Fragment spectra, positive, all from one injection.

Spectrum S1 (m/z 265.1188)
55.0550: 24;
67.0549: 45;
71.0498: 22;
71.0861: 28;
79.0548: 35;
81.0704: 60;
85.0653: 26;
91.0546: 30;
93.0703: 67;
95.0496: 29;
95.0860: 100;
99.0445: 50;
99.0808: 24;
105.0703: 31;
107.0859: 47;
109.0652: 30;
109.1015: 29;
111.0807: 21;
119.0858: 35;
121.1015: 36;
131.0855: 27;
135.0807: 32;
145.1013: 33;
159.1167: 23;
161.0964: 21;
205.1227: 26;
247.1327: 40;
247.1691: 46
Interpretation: Best ion formula, uncertain: C13H17N2O4+. A better scan would help confirm this. Confidence 0.85. RT 6.0 min.
Peak formulas, by exact mass: 161.0964 C11H13O+; 159.1167 C12H15+; 145.1013 C11H13+; 135.0807 C9H11O+; 131.0855 C10H11+; 119.0858 C9H11+; 111.0807 C7H11O+; 109.1015 C8H13+; 109.0652 C7H9O+; 107.0859 C8H11+; 105.0703 C8H9+; 99.0808 C6H11O+; 99.0445 C5H7O2+; 95.0860 C7H11+; 95.0496 C6H7O+; 93.0703 C7H9+; 91.0546 C7H7+; 85.0653 C5H9O+; 81.0704 C6H9+; 79.0548 C6H7+; 71.0861 C5H11+; 71.0498 C4H7O+; 67.0549 C5H7+; 55.0550 C4H7+
Ranked candidates for C13H16N2O4 [M+H]+: Phenylacetylglutamine, NC(=O)CCC(NC(=O)Cc1ccccc1)C(=O)O, p=0.18; something else, p=0.82

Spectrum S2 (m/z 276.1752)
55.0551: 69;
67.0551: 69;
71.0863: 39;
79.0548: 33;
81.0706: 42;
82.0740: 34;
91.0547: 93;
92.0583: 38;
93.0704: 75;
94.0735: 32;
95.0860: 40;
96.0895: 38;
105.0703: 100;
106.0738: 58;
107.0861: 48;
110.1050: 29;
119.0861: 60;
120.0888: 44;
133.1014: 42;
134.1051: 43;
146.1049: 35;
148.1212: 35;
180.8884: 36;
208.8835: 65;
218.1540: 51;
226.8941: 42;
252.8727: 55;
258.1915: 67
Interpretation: Best ion formula, uncertain: C20H22N+. A better scan would help confirm this. RT 6.0 min.

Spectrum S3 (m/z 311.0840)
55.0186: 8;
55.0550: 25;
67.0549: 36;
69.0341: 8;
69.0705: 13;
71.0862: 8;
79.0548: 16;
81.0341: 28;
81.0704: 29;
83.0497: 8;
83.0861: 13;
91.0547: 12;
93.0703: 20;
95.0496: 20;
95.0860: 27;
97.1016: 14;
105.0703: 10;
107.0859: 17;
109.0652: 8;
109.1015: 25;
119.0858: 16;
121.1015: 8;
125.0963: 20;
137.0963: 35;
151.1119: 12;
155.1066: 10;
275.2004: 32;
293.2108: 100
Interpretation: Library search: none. No formula scored well. Low-mass fragments fit 119.0858 C9H11+, 109.1015 C8H13+, 107.0859 C8H11+, 105.0703 C8H9+, 97.1016 C7H13+, 95.0860 C7H11+, 93.0703 C7H9+, 91.0547 C7H7+, 83.0861 C6H11+, 83.0497 C5H7O+, 81.0704 C6H9+, 81.0341 C5H5O+, 79.0548 C6H7+, 71.0862 C5H11+, 69.0705 C5H9+, 69.0341 C4H5O+, 67.0549 C5H7+, 55.0550 C4H7+, 55.0186 C3H3O+. RT 6.0 min.

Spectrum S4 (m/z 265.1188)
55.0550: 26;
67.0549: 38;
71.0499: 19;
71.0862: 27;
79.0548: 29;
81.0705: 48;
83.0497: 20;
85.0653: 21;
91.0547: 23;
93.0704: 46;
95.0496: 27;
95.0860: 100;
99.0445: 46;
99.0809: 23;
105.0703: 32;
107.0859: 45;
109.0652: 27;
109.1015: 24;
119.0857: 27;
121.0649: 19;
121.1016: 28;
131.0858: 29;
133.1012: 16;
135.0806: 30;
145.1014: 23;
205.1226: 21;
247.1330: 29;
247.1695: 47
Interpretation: Best ion formula, uncertain: C13H17N2O4+. A better scan would help confirm this. Confidence 0.85. RT 6.0 min.
Peak formulas, by exact mass: 145.1014 C11H13+; 135.0806 C9H11O+; 133.1012 C10H13+; 131.0858 C10H11+; 121.0649 C8H9O+; 119.0857 C9H11+; 109.1015 C8H13+; 109.0652 C7H9O+; 107.0859 C8H11+; 105.0703 C8H9+; 99.0809 C6H11O+; 99.0445 C5H7O2+; 95.0860 C7H11+; 95.0496 C6H7O+; 93.0704 C7H9+; 91.0547 C7H7+; 85.0653 C5H9O+; 83.0497 C5H7O+; 81.0705 C6H9+; 79.0548 C6H7+; 71.0862 C5H11+; 71.0499 C4H7O+; 67.0549 C5H7+; 55.0550 C4H7+
Ranked candidates for C13H16N2O4 [M+H]+: Phenylacetylglutamine, NC(=O)CCC(NC(=O)Cc1ccccc1)C(=O)O, p=0.18; something else, p=0.82

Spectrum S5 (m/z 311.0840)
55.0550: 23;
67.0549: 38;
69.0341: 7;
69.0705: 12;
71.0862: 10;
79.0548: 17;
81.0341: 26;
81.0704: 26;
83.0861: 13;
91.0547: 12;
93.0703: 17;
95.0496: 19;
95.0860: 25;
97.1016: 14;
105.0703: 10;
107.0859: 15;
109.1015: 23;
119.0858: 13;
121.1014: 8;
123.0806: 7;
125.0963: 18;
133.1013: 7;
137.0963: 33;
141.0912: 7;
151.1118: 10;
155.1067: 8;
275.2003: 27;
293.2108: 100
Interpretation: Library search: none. No formula scored well. Low-mass fragments fit 119.0858 C9H11+, 109.1015 C8H13+, 107.0859 C8H11+, 105.0703 C8H9+, 97.1016 C7H13+, 95.0860 C7H11+, 93.0703 C7H9+, 91.0547 C7H7+, 83.0861 C6H11+, 81.0704 C6H9+, 81.0341 C5H5O+, 79.0548 C6H7+, 71.0862 C5H11+, 69.0705 C5H9+, 69.0341 C4H5O+, 67.0549 C5H7+, 55.0550 C4H7+. RT 6.0 min.

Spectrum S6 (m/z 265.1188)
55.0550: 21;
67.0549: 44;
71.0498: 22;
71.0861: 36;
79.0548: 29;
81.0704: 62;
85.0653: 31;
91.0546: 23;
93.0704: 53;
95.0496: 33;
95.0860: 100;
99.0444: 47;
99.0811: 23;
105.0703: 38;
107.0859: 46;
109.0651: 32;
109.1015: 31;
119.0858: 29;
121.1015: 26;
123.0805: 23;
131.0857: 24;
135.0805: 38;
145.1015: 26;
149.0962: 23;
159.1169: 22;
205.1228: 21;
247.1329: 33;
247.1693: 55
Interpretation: Best ion formula, uncertain: C13H17N2O4+. A better scan would help confirm this. Confidence 0.85. RT 6.0 min.
Peak formulas, by exact mass: 159.1169 C12H15+; 149.0962 C10H13O+; 145.1015 C11H13+; 135.0805 C9H11O+; 131.0857 C10H11+; 123.0805 C8H11O+; 119.0858 C9H11+; 109.1015 C8H13+; 109.0651 C7H9O+; 107.0859 C8H11+; 105.0703 C8H9+; 99.0811 C6H11O+; 99.0444 C5H7O2+; 95.0860 C7H11+; 95.0496 C6H7O+; 93.0704 C7H9+; 91.0546 C7H7+; 85.0653 C5H9O+; 81.0704 C6H9+; 79.0548 C6H7+; 71.0861 C5H11+; 71.0498 C4H7O+; 67.0549 C5H7+; 55.0550 C4H7+
Ranked candidates for C13H16N2O4 [M+H]+: Phenylacetylglutamine, NC(=O)CCC(NC(=O)Cc1ccccc1)C(=O)O, p=0.18; something else, p=0.82

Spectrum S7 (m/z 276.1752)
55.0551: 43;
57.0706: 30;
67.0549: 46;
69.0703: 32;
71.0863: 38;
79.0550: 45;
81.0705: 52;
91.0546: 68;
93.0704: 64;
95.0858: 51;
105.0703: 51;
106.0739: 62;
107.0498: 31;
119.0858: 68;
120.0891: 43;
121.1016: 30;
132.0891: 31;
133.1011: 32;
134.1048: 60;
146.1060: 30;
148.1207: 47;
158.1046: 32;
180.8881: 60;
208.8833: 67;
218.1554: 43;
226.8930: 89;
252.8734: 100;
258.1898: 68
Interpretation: Best ion formula, uncertain: C20H22N+. A better scan would help confirm this. RT 6.0 min.

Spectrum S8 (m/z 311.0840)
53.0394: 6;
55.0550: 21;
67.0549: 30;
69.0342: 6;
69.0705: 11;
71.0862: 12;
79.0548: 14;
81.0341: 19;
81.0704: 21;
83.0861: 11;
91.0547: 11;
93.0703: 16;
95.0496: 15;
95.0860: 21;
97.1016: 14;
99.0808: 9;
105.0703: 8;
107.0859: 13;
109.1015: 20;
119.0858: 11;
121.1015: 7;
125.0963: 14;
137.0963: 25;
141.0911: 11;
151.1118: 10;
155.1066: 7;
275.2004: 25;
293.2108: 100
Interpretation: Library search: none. No formula scored well. Low-mass fragments fit 119.0858 C9H11+, 109.1015 C8H13+, 107.0859 C8H11+, 105.0703 C8H9+, 97.1016 C7H13+, 95.0860 C7H11+, 93.0703 C7H9+, 91.0547 C7H7+, 83.0861 C6H11+, 81.0704 C6H9+, 81.0341 C5H5O+, 79.0548 C6H7+, 71.0862 C5H11+, 69.0705 C5H9+, 69.0342 C4H5O+, 67.0549 C5H7+, 55.0550 C4H7+, 53.0394 C4H5+. RT 6.0 min.

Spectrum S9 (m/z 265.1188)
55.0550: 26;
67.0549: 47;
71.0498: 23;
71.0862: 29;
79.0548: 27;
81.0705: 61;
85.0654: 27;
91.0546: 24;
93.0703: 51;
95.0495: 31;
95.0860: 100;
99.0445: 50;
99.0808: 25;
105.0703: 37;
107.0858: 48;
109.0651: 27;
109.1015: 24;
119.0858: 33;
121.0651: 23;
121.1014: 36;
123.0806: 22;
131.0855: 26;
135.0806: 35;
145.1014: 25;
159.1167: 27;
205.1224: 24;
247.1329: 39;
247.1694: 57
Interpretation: Best ion formula, uncertain: C13H17N2O4+. A better scan would help confirm this. Confidence 0.85. RT 6.0 min.
Peak formulas, by exact mass: 159.1167 C12H15+; 145.1014 C11H13+; 135.0806 C9H11O+; 131.0855 C10H11+; 123.0806 C8H11O+; 121.0651 C8H9O+; 119.0858 C9H11+; 109.1015 C8H13+; 109.0651 C7H9O+; 107.0858 C8H11+; 105.0703 C8H9+; 99.0808 C6H11O+; 99.0445 C5H7O2+; 95.0860 C7H11+; 95.0495 C6H7O+; 93.0703 C7H9+; 91.0546 C7H7+; 85.0654 C5H9O+; 81.0705 C6H9+; 79.0548 C6H7+; 71.0862 C5H11+; 71.0498 C4H7O+; 67.0549 C5H7+; 55.0550 C4H7+
Ranked candidates for C13H16N2O4 [M+H]+: Phenylacetylglutamine, NC(=O)CCC(NC(=O)Cc1ccccc1)C(=O)O, p=0.18; something else, p=0.82

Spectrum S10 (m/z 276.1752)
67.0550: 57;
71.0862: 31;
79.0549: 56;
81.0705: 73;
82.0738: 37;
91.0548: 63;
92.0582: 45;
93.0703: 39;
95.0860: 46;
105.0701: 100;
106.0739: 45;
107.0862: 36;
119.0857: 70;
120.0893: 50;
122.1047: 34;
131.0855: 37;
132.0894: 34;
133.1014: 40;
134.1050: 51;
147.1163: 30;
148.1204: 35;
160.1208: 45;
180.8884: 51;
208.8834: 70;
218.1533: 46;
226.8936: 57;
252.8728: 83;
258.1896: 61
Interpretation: Best ion formula, uncertain: C20H22N+. A better scan would help confirm this. RT 6.0 min.

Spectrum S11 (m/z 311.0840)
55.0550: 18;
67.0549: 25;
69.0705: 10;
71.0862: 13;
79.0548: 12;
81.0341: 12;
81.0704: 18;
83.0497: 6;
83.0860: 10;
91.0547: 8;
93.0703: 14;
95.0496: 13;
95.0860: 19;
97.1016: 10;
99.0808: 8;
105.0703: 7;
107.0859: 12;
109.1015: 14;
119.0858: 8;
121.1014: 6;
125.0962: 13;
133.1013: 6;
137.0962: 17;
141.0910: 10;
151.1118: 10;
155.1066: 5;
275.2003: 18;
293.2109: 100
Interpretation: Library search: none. No formula scored well. Low-mass fragments fit 119.0858 C9H11+, 109.1015 C8H13+, 107.0859 C8H11+, 105.0703 C8H9+, 97.1016 C7H13+, 95.0860 C7H11+, 93.0703 C7H9+, 91.0547 C7H7+, 83.0860 C6H11+, 83.0497 C5H7O+, 81.0704 C6H9+, 81.0341 C5H5O+, 79.0548 C6H7+, 71.0862 C5H11+, 69.0705 C5H9+, 67.0549 C5H7+, 55.0550 C4H7+. RT 6.0 min.

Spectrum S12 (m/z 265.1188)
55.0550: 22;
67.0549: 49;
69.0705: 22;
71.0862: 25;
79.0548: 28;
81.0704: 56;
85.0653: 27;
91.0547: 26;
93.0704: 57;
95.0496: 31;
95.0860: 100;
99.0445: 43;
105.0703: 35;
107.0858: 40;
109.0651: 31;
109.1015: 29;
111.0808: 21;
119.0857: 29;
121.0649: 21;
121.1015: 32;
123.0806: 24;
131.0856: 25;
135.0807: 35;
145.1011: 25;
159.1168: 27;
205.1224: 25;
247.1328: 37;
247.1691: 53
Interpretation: Best ion formula, uncertain: C13H17N2O4+. A better scan would help confirm this. Confidence 0.85. RT 6.0 min.
Peak formulas, by exact mass: 159.1168 C12H15+; 145.1011 C11H13+; 135.0807 C9H11O+; 131.0856 C10H11+; 123.0806 C8H11O+; 121.0649 C8H9O+; 119.0857 C9H11+; 111.0808 C7H11O+; 109.1015 C8H13+; 109.0651 C7H9O+; 107.0858 C8H11+; 105.0703 C8H9+; 99.0445 C5H7O2+; 95.0860 C7H11+; 95.0496 C6H7O+; 93.0704 C7H9+; 91.0547 C7H7+; 85.0653 C5H9O+; 81.0704 C6H9+; 79.0548 C6H7+; 71.0862 C5H11+; 69.0705 C5H9+; 67.0549 C5H7+; 55.0550 C4H7+
Ranked candidates for C13H16N2O4 [M+H]+: Phenylacetylglutamine, NC(=O)CCC(NC(=O)Cc1ccccc1)C(=O)O, p=0.18; something else, p=0.82

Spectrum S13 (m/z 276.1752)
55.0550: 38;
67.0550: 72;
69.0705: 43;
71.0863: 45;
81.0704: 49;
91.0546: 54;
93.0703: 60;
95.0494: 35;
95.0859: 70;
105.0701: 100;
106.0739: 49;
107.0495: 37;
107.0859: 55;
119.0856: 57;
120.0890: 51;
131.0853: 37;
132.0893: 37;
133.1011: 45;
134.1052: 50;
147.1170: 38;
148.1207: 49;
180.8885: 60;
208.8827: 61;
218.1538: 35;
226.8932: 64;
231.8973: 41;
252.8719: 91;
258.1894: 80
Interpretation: Best ion formula, uncertain: C20H22N+. A better scan would help confirm this. RT 6.0 min.

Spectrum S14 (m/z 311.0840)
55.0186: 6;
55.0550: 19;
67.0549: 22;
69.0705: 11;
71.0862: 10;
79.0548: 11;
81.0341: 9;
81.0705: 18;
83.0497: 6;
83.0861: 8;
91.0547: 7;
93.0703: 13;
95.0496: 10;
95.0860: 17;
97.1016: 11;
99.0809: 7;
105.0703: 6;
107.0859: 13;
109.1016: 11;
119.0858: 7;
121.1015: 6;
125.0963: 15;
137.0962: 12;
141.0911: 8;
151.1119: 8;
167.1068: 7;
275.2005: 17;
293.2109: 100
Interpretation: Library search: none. No formula scored well. Low-mass fragments fit 119.0858 C9H11+, 109.1016 C8H13+, 107.0859 C8H11+, 105.0703 C8H9+, 97.1016 C7H13+, 95.0860 C7H11+, 93.0703 C7H9+, 91.0547 C7H7+, 83.0861 C6H11+, 83.0497 C5H7O+, 81.0705 C6H9+, 81.0341 C5H5O+, 79.0548 C6H7+, 71.0862 C5H11+, 69.0705 C5H9+, 67.0549 C5H7+, 55.0550 C4H7+, 55.0186 C3H3O+. RT 6.0 min.

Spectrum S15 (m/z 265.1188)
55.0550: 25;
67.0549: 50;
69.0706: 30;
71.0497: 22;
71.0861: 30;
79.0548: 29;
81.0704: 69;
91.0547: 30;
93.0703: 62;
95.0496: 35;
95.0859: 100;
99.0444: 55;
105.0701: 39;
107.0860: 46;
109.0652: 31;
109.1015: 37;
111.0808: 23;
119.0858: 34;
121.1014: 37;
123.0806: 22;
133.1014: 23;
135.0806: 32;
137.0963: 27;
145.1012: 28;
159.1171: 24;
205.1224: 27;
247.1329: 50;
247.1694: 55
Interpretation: Best ion formula, uncertain: C13H17N2O4+. A better scan would help confirm this. Confidence 0.85. RT 6.0 min.
Peak formulas, by exact mass: 159.1171 C12H15+; 145.1012 C11H13+; 137.0963 C9H13O+; 135.0806 C9H11O+; 133.1014 C10H13+; 123.0806 C8H11O+; 119.0858 C9H11+; 111.0808 C7H11O+; 109.1015 C8H13+; 109.0652 C7H9O+; 107.0860 C8H11+; 105.0701 C8H9+; 99.0444 C5H7O2+; 95.0859 C7H11+; 95.0496 C6H7O+; 93.0703 C7H9+; 91.0547 C7H7+; 81.0704 C6H9+; 79.0548 C6H7+; 71.0861 C5H11+; 71.0497 C4H7O+; 69.0706 C5H9+; 67.0549 C5H7+; 55.0550 C4H7+
Ranked candidates for C13H16N2O4 [M+H]+: Phenylacetylglutamine, NC(=O)CCC(NC(=O)Cc1ccccc1)C(=O)O, p=0.18; something else, p=0.82

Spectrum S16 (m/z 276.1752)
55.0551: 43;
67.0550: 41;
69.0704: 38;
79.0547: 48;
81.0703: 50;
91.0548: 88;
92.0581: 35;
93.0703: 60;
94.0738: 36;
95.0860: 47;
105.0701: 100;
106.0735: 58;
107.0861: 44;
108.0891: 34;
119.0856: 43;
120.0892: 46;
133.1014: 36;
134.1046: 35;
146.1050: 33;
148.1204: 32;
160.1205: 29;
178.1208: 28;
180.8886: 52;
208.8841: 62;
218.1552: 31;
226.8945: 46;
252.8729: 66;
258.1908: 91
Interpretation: Best ion formula, uncertain: C20H22N+. A better scan would help confirm this. RT 6.0 min.

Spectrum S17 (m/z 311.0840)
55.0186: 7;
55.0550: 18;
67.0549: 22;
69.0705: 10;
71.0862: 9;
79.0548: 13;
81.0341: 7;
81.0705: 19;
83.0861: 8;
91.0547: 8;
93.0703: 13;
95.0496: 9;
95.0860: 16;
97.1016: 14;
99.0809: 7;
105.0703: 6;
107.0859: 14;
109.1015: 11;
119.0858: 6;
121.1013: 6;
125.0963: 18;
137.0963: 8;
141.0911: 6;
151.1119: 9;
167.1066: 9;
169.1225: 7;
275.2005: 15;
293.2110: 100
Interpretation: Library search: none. No formula scored well. Low-mass fragments fit 119.0858 C9H11+, 109.1015 C8H13+, 107.0859 C8H11+, 105.0703 C8H9+, 97.1016 C7H13+, 95.0860 C7H11+, 93.0703 C7H9+, 91.0547 C7H7+, 83.0861 C6H11+, 81.0705 C6H9+, 81.0341 C5H5O+, 79.0548 C6H7+, 71.0862 C5H11+, 69.0705 C5H9+, 67.0549 C5H7+, 55.0550 C4H7+, 55.0186 C3H3O+. RT 6.0 min.

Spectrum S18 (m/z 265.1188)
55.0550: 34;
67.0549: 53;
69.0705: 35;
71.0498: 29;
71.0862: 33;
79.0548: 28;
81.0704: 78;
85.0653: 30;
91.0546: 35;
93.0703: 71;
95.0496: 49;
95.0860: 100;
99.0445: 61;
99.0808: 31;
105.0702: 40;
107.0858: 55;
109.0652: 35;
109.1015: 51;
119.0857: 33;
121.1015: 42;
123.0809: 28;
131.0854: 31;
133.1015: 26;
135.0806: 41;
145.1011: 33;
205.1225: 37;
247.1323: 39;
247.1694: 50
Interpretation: The ion is C13H17N2O4+. A better scan would help confirm this. Confidence 0.93. RT 6.0 min.
Peak formulas, by exact mass: 145.1011 C11H13+; 135.0806 C9H11O+; 133.1015 C10H13+; 131.0854 C10H11+; 123.0809 C8H11O+; 119.0857 C9H11+; 109.1015 C8H13+; 109.0652 C7H9O+; 107.0858 C8H11+; 105.0702 C8H9+; 99.0808 C6H11O+; 99.0445 C5H7O2+; 95.0860 C7H11+; 95.0496 C6H7O+; 93.0703 C7H9+; 91.0546 C7H7+; 85.0653 C5H9O+; 81.0704 C6H9+; 79.0548 C6H7+; 71.0862 C5H11+; 71.0498 C4H7O+; 69.0705 C5H9+; 67.0549 C5H7+; 55.0550 C4H7+

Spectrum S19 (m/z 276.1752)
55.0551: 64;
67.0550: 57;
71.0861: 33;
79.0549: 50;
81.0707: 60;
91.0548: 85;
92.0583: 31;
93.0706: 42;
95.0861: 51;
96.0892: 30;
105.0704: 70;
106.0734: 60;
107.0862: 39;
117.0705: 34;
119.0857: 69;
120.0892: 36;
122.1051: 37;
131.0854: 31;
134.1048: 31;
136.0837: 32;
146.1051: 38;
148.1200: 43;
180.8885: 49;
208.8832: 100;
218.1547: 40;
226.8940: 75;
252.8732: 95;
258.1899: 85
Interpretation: Best ion formula, uncertain: C20H22N+. A better scan would help confirm this. RT 6.0 min.

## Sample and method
Source given for the study: chemicals
Mass spectrometer: Q Exactive Plus
Preparation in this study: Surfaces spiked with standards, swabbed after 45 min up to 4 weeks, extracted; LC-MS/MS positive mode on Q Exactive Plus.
Time: 45 min
Dose: 0.05 uM
Material: hydroxybupropion
Setting: Metal surface
Study: Swabbing Project Massive Documents data
Tags: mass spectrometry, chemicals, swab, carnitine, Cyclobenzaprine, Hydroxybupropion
